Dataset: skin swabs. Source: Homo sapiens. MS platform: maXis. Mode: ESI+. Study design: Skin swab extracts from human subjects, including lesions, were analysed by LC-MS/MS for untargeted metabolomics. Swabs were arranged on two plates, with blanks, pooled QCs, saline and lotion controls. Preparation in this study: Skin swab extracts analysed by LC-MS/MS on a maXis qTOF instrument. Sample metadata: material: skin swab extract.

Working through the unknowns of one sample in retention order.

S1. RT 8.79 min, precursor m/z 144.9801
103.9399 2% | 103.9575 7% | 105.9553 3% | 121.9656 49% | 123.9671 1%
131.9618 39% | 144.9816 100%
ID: Reads as inorganic or metal-containing ion. (p = 0.80)

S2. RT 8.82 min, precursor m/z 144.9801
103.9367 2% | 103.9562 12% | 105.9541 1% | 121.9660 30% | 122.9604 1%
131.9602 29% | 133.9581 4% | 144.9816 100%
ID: Reads as inorganic or metal-containing ion. (p = 0.80)

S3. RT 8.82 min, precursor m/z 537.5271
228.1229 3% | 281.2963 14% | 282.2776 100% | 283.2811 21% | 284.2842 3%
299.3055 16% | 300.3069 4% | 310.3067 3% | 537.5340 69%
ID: Tentatively N-[2-(hexadecanoylamino)ethyl]hexadecanamide, CCCCCCCCCCCCCCCC(=O)NCCNC(=O)CCCCCCCCCCCCCCC or a related isomer (C34H68N2O2, [M+H]+). Likely class: Fatty Acyls. (p = 0.67).
Structure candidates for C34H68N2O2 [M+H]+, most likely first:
- 67% N-[2-(hexadecanoylamino)ethyl]hexadecanamide, CCCCCCCCCCCCCCCC(=O)NCCNC(=O)CCCCCCCCCCCCCCC
- 33% something else

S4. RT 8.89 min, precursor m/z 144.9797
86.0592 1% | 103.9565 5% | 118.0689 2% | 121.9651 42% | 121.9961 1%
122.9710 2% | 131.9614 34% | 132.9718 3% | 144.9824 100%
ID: Reads as inorganic or metal-containing ion. A better scan would help confirm this. (p = 0.62)

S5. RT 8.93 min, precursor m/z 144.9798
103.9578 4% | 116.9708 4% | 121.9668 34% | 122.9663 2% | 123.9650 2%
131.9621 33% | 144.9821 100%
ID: Reads as inorganic or metal-containing ion. A better scan would help confirm this. (p = 0.59)

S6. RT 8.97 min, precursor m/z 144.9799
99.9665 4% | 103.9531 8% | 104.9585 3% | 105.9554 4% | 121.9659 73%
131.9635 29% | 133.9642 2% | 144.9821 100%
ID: Reads as inorganic or metal-containing ion. A better scan would help confirm this. (p = 0.62)

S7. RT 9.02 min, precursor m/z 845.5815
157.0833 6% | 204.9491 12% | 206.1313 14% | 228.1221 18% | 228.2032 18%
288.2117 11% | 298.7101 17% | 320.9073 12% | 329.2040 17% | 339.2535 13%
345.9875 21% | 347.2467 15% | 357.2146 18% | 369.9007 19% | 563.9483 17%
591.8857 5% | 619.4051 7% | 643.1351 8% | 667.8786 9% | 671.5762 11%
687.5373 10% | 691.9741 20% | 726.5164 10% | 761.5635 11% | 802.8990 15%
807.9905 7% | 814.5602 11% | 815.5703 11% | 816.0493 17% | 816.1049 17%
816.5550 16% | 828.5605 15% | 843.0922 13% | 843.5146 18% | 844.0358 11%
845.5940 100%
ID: Precursor loses NH3 to 828.5605, CH2O to 815.5703. No confident formula. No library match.

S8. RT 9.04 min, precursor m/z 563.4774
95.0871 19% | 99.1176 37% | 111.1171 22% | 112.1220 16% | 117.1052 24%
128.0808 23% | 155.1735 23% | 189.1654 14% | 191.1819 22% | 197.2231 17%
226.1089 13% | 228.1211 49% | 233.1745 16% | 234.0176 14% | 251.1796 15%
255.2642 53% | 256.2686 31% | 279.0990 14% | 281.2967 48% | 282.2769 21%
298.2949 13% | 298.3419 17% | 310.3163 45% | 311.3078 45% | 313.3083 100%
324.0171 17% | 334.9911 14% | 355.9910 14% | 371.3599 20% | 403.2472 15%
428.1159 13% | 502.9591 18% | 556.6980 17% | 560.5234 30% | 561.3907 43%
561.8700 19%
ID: By mass alone: 111.1171 C8H15+, 99.1176 C7H15+, 95.0871 C7H11+. No confident formula. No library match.

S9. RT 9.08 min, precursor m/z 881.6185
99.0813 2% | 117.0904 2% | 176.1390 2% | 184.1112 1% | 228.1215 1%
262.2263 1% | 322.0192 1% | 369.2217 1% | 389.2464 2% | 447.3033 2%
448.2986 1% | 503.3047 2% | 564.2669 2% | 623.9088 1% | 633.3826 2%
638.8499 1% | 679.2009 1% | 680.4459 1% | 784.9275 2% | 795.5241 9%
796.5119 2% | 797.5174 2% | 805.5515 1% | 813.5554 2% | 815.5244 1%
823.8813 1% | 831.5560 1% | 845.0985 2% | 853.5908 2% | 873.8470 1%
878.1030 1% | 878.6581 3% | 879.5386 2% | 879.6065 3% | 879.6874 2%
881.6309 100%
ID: Precursor loses C2H4 to 853.5908, C5H8 to 813.5554. No confident formula. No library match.

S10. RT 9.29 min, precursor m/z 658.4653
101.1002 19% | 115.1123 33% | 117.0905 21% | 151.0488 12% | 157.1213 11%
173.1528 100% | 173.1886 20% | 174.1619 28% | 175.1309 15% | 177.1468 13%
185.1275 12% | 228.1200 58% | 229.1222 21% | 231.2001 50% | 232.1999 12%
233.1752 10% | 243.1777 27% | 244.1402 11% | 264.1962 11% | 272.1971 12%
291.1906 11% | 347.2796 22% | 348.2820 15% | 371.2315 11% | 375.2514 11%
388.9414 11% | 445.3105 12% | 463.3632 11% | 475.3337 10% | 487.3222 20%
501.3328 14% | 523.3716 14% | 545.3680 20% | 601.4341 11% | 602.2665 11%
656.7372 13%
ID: By mass alone: 174.1619 C8H20N3O+, 173.1886 C11H25O+. No confident formula. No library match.

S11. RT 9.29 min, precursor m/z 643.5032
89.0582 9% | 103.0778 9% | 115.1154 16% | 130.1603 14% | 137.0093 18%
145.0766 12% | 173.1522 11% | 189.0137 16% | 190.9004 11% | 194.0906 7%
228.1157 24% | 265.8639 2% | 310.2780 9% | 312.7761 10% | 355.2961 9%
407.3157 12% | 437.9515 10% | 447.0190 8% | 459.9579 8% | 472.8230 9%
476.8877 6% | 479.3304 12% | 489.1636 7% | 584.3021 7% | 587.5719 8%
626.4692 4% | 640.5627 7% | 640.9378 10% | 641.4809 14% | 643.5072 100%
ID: By mass alone: 130.1603 C8H20N+, 89.0582 C4H9O2+. Possible markers: 89.0582 (polyethylene glycol unit). No confident formula. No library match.

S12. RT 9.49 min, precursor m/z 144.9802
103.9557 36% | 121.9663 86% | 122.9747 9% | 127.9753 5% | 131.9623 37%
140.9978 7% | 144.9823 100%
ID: Reads as inorganic or metal-containing ion. (p = 0.80)

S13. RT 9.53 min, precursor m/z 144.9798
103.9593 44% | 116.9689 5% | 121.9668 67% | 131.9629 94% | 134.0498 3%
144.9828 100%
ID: Reads as inorganic or metal-containing ion. (p = 0.80)

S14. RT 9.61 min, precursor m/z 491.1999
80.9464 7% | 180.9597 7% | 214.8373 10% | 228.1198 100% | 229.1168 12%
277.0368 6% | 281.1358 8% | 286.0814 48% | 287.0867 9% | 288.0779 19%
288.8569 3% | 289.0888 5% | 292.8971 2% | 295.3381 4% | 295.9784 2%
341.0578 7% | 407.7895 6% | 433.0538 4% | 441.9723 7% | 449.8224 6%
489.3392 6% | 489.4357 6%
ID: Formula candidates: C28H31N2O4S+ (score 0.08, explains 59%). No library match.

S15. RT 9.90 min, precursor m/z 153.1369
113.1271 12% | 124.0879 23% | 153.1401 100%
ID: Ion formula probably C9H17N2+. A better scan would help confirm this.

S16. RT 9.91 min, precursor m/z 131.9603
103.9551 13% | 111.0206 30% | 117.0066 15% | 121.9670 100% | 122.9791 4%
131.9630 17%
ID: Reads as inorganic or metal-containing ion. A better scan would help confirm this. (p = 0.77)
